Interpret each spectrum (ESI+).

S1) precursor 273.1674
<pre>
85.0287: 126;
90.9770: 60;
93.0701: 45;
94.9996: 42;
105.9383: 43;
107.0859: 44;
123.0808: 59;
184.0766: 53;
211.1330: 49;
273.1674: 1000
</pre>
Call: By mass alone: 107.0859 C8H11+, 93.0701 C7H9+. Formula: undetermined. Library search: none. RT = 2.7 min

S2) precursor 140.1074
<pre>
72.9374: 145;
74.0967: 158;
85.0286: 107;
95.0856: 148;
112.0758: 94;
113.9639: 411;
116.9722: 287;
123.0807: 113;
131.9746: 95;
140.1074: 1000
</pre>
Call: Ion formula probably C8H14NO+. RT = 2.7 min

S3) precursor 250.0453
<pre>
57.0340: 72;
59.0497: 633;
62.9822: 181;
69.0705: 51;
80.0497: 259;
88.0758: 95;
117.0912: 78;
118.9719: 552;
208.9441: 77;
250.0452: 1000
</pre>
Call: By mass alone: 80.0497 C5H6N+, 59.0497 C3H7O+, 57.0340 C3H5O+. Formula: undetermined. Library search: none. RT = 2.8 min

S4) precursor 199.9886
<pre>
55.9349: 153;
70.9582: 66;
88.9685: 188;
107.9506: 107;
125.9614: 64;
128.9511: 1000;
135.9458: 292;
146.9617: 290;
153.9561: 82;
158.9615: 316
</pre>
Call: Reads as inorganic or metal-containing ion. Confidence 0.80. RT = 2.7 min

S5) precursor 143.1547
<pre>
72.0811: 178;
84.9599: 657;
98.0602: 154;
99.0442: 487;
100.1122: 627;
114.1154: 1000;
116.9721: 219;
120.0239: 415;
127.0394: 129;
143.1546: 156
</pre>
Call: C8H19N2+; most likely C8H18N2 as [M+H]+. No structure assigned. Some main peaks are unassigned, so the spectrum may be mixed. RT = 2.7 min

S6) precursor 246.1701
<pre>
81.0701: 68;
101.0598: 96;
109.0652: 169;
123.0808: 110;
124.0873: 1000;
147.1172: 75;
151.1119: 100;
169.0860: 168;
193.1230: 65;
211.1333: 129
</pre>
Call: C12H24NO4+; most likely C12H20O4 as [M+NH4]+. No structure assigned. RT = 2.7 min

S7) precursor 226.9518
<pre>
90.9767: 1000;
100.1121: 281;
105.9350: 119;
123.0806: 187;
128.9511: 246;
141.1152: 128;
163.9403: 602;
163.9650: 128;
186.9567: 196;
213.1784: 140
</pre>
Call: Reads as inorganic or metal-containing ion. A better scan would help confirm this. Confidence 0.78. RT = 2.8 min

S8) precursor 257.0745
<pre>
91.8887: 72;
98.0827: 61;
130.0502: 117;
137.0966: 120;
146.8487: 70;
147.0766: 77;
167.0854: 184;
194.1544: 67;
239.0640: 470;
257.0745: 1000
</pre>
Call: Ion formula C8H14N2NaO6+; adduct and structure open. This ion alone may not settle the call. RT = 2.7 min

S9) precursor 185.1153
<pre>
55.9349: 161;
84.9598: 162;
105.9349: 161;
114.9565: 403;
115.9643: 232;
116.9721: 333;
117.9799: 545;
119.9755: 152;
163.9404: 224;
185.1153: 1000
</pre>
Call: Reads as inorganic or metal-containing ion. A better scan would help confirm this. Confidence 0.78. RT = 2.8 min

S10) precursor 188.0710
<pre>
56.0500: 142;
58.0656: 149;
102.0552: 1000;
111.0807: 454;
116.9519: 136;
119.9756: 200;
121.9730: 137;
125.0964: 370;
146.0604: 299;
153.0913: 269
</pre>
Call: Ion formula probably C11H10NO2+. This ion alone may not settle the call. RT = 2.8 min

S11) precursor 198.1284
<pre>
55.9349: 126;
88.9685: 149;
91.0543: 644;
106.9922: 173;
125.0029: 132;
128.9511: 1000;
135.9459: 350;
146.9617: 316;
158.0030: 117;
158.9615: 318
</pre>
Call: Ion formula C14H16N+; adduct and structure open. Some main peaks are unassigned, so the spectrum may be mixed. RT = 2.7 min

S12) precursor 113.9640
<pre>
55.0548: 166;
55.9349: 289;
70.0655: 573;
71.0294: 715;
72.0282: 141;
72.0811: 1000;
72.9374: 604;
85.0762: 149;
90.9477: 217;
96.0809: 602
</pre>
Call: Reads as iron adduct ion (FeC2H4NO+). A better scan would help confirm this. Confidence 0.95. RT = 2.8 min

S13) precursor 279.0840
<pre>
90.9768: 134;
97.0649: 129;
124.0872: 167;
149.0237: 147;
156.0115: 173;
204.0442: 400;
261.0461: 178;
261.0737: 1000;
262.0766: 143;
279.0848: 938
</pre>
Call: Ion formula probably C12H16NaO6+. RT = 2.9 min

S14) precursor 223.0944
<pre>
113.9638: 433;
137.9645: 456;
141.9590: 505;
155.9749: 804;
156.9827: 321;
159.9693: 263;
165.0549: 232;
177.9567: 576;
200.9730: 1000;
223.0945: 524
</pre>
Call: Ion formula C10H16NaO4+; adduct and structure open. This ion alone may not settle the call. Some main peaks are unassigned, so the spectrum may be mixed. RT = 2.9 min

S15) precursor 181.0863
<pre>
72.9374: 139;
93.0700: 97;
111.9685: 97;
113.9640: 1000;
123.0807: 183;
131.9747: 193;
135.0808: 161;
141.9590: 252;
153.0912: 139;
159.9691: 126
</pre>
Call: Ion formula probably C10H13O3+. Some main peaks are unassigned, so the spectrum may be mixed. RT = 2.9 min

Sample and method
Organism: Homo sapiens
MS platform: Q Exactive
Study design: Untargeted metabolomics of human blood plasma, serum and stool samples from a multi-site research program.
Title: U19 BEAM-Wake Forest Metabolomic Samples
